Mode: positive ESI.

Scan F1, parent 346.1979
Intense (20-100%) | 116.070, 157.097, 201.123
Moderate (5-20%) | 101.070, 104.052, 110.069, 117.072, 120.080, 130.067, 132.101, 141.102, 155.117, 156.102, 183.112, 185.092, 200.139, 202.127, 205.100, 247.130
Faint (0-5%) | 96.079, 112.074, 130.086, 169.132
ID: Ion formula probably C15H28N3O6+. This spectrum alone may not be enough to confirm it. Eluted at 3.5 min.
Peak assignments: 96.079 C6H10N+ | 101.070 C4H9N2O+ | 110.069 C5H8N3+ | 112.074 C6H10NO+ | 116.070 C5H10NO2+ | 120.080 C8H10N+ | 130.086 C6H12NO2+ | 132.101 C6H14NO2+ | 141.102 C7H13N2O+ | 155.117 C8H15N2O+ | 156.102 C8H14NO2+ | 157.097 C7H13N2O2+ | 169.132 C9H17N2O+ | 183.112 C9H15N2O2+ | 185.092 C8H13N2O3+ | 200.139 C9H18N3O2+ | 201.123 C9H17N2O3+

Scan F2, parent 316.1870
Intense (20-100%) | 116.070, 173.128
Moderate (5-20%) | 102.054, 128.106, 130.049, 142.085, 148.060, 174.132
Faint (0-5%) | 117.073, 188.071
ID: Tentatively Leu-Ser-Pro, CC(C)CC(N)C(=O)NC(CO)C(=O)N1CCCC1C(=O)O or a related isomer (C14H25N3O5, [M+H]+). Eluted at 3.6 min.
Peak assignments: 102.054 C4H8NO2+ | 116.070 C5H10NO2+ | 128.106 C7H14NO+ | 130.049 C5H8NO3+ | 142.085 C7H12NO2+ | 148.060 C5H10NO4+ | 173.128 C8H17N2O2+ | 188.071 C11H10NO2+

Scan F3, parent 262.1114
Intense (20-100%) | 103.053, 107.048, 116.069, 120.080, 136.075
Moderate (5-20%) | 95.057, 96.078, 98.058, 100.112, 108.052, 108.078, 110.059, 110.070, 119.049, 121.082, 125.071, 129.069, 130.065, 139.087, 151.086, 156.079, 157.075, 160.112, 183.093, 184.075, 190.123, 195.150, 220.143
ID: By mass alone: 116.069 C5H10NO2+, 100.112 C6H14N+. No formula scored well. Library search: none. Eluted at 3.9 min.

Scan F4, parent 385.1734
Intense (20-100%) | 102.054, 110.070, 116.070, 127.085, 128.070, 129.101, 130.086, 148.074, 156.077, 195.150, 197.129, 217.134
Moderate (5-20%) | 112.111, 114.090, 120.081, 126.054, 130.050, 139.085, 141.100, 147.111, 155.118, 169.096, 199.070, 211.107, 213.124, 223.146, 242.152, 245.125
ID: Formula candidates: C21H25N2O5+, score 0.58. Top candidate: [M+H]+ of C21H24N2O5. If C21H25N2O5+: main product ions: 245.125 C14H17N2O2+, 242.152 C16H20NO+, 223.146 C17H19+, 217.134 C13H17N2O+, 211.107 C10H15N2O3+, 199.070 C8H11N2O4+, 197.129 C10H17N2O2+, 195.150 C11H19N2O+, 169.096 C8H13N2O2+, 155.118 C8H15N2O+, 148.074 C9H10NO+, 147.111 C6H15N2O2+, 141.100 C7H13N2O+, 139.085 C7H11N2O+, 130.086 C6H12NO2+, 130.050 C5H8NO3+, 128.070 C6H10NO2+, 127.085 C6H11N2O+, 126.054 C6H8NO2+, 120.081 C8H10N+, 116.070 C5H10NO2+, 114.090 C6H12NO+, 112.111 C7H14N+, 102.054 C4H8NO2+. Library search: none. Eluted at 3.5 min.

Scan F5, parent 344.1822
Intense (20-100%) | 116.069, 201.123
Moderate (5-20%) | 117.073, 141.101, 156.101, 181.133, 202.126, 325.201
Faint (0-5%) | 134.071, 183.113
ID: C15H26N3O6+; most likely C15H25N3O6 as [M+H]+. No structure assigned. Eluted at 3.8 min.
Ranked candidates for C15H25N3O6 [M+H]+: Asp-Ile-Pro, CCC(C)C(NC(=O)C(N)CC(=O)O)C(=O)N1CCCC1C(=O)O, p=28% | Asp-Leu-Pro, CC(C)CC(NC(=O)C(N)CC(=O)O)C(=O)N1CCCC1C(=O)O, p=5% | other, p=67%
Peak assignments: 116.069 C5H10NO2+ | 134.071 C7H8N3+ | 141.101 C7H13N2O+ | 156.101 C8H14NO2+ | 181.133 C10H17N2O+ | 183.113 C9H15N2O2+ | 201.123 C9H17N2O3+

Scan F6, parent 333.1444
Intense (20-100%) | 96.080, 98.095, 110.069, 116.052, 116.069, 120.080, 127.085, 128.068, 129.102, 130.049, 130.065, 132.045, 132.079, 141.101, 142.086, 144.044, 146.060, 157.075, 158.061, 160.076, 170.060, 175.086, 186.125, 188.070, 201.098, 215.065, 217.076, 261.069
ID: Ion formula probably C17H21N2O5+. This spectrum alone may not be enough to confirm it. Eluted at 3.6 min.
Peak assignments: 96.080 C6H10N+ | 98.095 C6H12N+ | 116.069 C5H10NO2+ | 120.080 C8H10N+ | 127.085 C6H11N2O+ | 128.068 C6H10NO2+ | 130.049 C5H8NO3+ | 130.065 C9H8N+ | 132.045 C8H6NO+ | 132.079 C9H10N+ | 141.101 C7H13N2O+ | 142.086 C7H12NO2+ | 144.044 C9H6NO+ | 146.060 C9H8NO+ | 157.075 C10H9N2+ | 158.061 C10H8NO+ | 160.076 C10H10NO+ | 170.060 C11H8NO+ | 175.086 C10H11N2O+ | 186.125 C13H16N+ | 188.070 C11H10NO2+ | 215.065 C8H11N2O5+ | 217.076 C15H9N2+

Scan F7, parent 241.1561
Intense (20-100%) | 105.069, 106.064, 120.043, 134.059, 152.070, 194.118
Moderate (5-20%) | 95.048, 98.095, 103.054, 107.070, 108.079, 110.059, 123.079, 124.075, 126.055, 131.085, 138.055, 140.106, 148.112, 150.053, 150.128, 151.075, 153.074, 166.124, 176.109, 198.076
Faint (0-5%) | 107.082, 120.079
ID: By mass alone: 150.128 C10H16N+, 98.095 C6H12N+. No formula scored well. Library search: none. Eluted at 4.2 min.

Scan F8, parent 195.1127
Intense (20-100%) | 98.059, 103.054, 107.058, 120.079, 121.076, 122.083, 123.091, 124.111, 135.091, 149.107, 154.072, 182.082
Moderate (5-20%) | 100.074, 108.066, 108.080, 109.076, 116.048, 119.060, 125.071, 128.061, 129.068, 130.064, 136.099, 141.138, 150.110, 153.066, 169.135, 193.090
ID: C10H15N2O2+; most likely C10H14N2O2 as [M+H]+. No structure assigned. Eluted at 4.2 min.
Ranked candidates for C10H14N2O2 [M+H]+: 3-ethyl-4-(1H-imidazol-5-ylmethyl)oxolan-2-one, CCC1C(=O)OCC1Cc1cnc[nH]1, p=11% | CNc1ccc(NC(=O)C(C)O)cc1 (in silico), p=8% | other, p=81%
Peak assignments: 98.059 C5H8NO+ (C5H7NO lost) | 100.074 C5H10NO+ (C5H5NO lost) | 103.054 C8H7+ (C2H8N2O2 lost) | 107.058 C6H7N2+ (C4H8O2 lost) | 108.080 C7H10N+ (C3H5NO2 lost) | 109.076 C6H9N2+ (C4H6O2 lost) | 116.048 C8H6N+ (C2H9NO2 lost) | 119.060 C7H7N2+ (C3H8O2 lost) | 120.079 C8H10N+ (C2H5NO2 lost) | 121.076 C7H9N2+ (C3H6O2 lost) | 123.091 C7H11N2+ (C3H4O2 lost) | 124.111 C8H14N+ (C2HNO2 lost) | 125.071 C6H9N2O+ (C4H6O lost) | 130.064 C9H8N+ (CH7NO2 lost) | 135.091 C8H11N2+ (C2H4O2 lost) | 149.107 C9H13N2+ (CH2O2 lost) | 153.066 C7H9N2O2+ (C3H6 lost)

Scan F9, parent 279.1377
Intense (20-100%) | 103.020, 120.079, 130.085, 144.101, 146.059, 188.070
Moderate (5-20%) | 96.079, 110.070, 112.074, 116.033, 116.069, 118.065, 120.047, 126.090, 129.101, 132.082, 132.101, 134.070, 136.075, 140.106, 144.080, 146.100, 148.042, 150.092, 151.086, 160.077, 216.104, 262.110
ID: Losses from the precursor: NH3 to 262.110. By mass alone: 116.069 C5H10NO2+, 116.033 C4H6NO3+. Formula candidates: C11H23N2O4S+, score 0.19. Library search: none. Eluted at 3.8 min.

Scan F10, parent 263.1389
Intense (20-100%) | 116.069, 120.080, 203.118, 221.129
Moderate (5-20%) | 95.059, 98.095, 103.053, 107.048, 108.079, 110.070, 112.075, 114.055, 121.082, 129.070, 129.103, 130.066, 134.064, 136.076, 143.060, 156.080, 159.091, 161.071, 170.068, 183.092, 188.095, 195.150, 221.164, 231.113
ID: Ion formula probably C14H19N2O3+. Class: Carboxylic acids and derivatives. Eluted at 4.1 min.
Peak assignments: 95.059 C5H7N2+ | 98.095 C6H12N+ | 103.053 C8H7+ | 107.048 C7H7O+ | 108.079 C7H10N+ | 112.075 C6H10NO+ | 114.055 C5H8NO2+ | 116.069 C5H10NO2+ | 120.080 C8H10N+ | 129.070 C10H9+ | 130.066 C9H8N+ | 136.076 C8H10NO+ | 143.060 C9H7N2+ | 156.080 C11H10N+ | 159.091 C10H11N2+ | 161.071 C9H9N2O+ | 183.092 C12H11N2+ (C2H8O3 lost) | 203.118 C12H15N2O+ (C2H4O2 lost) | 221.129 C12H17N2O2+ (C2H2O lost) | 231.113 C13H15N2O2+ (CH4O lost)

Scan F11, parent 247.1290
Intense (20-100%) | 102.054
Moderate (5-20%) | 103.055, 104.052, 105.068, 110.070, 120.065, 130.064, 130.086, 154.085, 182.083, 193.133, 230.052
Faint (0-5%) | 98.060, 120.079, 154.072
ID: By mass alone: 102.054 C4H8NO2+. No formula scored well. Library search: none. Eluted at 3.9 min.

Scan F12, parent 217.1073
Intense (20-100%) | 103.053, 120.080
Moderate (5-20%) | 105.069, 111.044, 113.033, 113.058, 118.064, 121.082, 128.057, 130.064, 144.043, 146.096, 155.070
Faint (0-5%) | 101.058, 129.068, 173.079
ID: Ion formula probably C11H13N4O+. Eluted at 3.9 min.
Peak assignments: 103.053 C8H7+ | 105.069 C8H9+ | 118.064 C8H8N+ (C3H5N3O lost) | 120.080 C8H10N+ (C3H3N3O lost) | 130.064 C9H8N+ (C2H5N3O lost) | 144.043 C9H6NO+ (C2H7N3 lost) | 146.096 C10H12N+ (CHN3O lost) | 173.079 C9H9N4+ (C2H4O lost)

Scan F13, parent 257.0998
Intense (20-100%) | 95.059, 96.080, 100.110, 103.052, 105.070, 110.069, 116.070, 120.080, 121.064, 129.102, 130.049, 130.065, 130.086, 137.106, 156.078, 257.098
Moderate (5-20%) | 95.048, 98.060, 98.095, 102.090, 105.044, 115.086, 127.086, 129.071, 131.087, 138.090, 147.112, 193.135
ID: Losses from the precursor: C6H10O5 to 95.048. By mass alone: 116.070 C5H10NO2+, 115.086 C5H11N2O+, 98.095 C6H12N+. No formula scored well. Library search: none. Eluted at 3.8 min.

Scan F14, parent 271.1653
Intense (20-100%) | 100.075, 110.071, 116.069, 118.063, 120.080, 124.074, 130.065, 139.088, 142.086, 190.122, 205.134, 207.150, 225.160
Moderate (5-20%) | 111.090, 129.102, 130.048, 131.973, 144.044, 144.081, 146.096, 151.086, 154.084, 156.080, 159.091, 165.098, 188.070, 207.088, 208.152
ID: Losses from the precursor: CH2O2 to 225.160, CH2O2 + H2O to 207.150. Formula candidates: C13H23N2O4+, score 0.54. Top candidate: [M+H]+ of C13H22N2O4. If C13H23N2O4+: fragment formulas: 225.160 C12H21N2O2+, 207.150 C12H19N2O+, 205.134 C12H17N2O+, 190.122 C12H16NO+, 159.091 C10H11N2+, 156.080 C11H10N+, 154.084 C8H12NO2+, 151.086 C8H11N2O+, 146.096 C10H12N+, 144.081 C10H10N+, 144.044 C9H6NO+, 142.086 C7H12NO2+, 139.088 C7H11N2O+, 130.065 C9H8N+, 130.048 C5H8NO3+, 124.074 C7H10NO+, 120.080 C8H10N+, 118.063 C8H8N+, 116.069 C5H10NO2+, 111.090 C6H11N2+, 100.075 C5H10NO+. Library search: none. Eluted at 3.9 min.

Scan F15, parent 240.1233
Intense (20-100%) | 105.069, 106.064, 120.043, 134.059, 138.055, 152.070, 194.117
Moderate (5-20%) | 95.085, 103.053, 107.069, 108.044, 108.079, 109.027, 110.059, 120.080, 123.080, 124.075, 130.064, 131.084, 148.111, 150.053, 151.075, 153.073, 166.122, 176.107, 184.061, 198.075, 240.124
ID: Ion formula probably C12H18NO4+. Eluted at 4.3 min.
Peak assignments: 95.085 C7H11+ | 103.053 C8H7+ | 105.069 C8H9+ | 106.064 C7H8N+ | 108.044 C6H6NO+ | 108.079 C7H10N+ | 109.027 C6H5O2+ | 110.059 C6H8NO+ | 120.043 C7H6NO+ | 120.080 C8H10N+ | 123.080 C8H11O+ | 124.075 C7H10NO+ | 130.064 C9H8N+ | 131.084 C10H11+ | 134.059 C8H8NO+ | 138.055 C7H8NO2+ | 148.111 C10H14N+ (C2H4O4 lost) | 150.053 C8H8NO2+ (C4H10O2 lost) | 151.075 C9H11O2+ (C3H7NO2 lost) | 152.070 C8H10NO2+ (C4H8O2 lost) | 166.122 C10H16NO+ (C2H2O3 lost) | 176.107 C11H14NO+ (CH2O2 + H2O lost) | 184.061 C8H10NO4+ (C4H8 lost) | 194.117 C11H16NO2+ (CH2O2 lost) | 198.075 C9H12NO4+ (C3H6 lost) | 240.124 precursor

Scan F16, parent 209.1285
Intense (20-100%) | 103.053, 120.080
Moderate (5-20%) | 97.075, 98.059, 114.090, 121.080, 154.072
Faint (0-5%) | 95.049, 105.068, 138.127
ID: Ion formula probably C11H17N2O2+. Eluted at 4.0 min.
Peak assignments: 95.049 C6H7O+ | 97.075 C5H9N2+ | 98.059 C5H8NO+ | 103.053 C8H7+ | 105.068 C8H9+ | 114.090 C6H12NO+ (C5H5NO lost) | 120.080 C8H10N+ (C3H7NO2 lost) | 138.127 C9H16N+ (C2HNO2 lost)

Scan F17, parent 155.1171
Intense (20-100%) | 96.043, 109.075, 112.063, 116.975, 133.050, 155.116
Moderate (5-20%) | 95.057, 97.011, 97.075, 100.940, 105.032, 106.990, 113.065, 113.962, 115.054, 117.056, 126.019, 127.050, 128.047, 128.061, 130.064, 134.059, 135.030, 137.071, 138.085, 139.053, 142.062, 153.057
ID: Ion formula probably C8H15N2O+. Some main peaks are unassigned, so the spectrum may be mixed. Eluted at 4.0 min.

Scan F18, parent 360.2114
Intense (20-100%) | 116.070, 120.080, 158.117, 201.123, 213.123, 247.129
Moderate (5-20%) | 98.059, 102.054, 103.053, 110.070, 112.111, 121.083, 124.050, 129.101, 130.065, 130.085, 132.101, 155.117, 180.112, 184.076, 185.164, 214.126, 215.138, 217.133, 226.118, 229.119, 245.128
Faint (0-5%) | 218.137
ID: By mass alone: 116.070 C5H10NO2+, 112.111 C7H14N+, 102.054 C4H8NO2+. Formula candidates: C16H30N3O6+, score 0.13. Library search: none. Eluted at 4.1 min.

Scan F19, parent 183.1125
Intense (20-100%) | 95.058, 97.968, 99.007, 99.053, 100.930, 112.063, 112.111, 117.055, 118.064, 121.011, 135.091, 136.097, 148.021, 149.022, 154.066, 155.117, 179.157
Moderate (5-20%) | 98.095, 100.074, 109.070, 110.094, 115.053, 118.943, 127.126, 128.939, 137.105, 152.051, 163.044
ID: Losses from the precursor: CO to 155.117. By mass alone: 112.111 C7H14N+, 98.095 C6H12N+. No formula scored well. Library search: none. Eluted at 4.1 min.

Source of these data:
Sample origin: Photorhabdus or Xenorhabdus
MS platform: impact
Study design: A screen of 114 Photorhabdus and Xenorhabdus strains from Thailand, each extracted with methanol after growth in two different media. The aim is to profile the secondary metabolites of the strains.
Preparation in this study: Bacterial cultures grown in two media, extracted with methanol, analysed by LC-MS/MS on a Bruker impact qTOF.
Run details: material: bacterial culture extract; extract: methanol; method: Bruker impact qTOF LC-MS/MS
Data set: PhotoXeno Thai screen
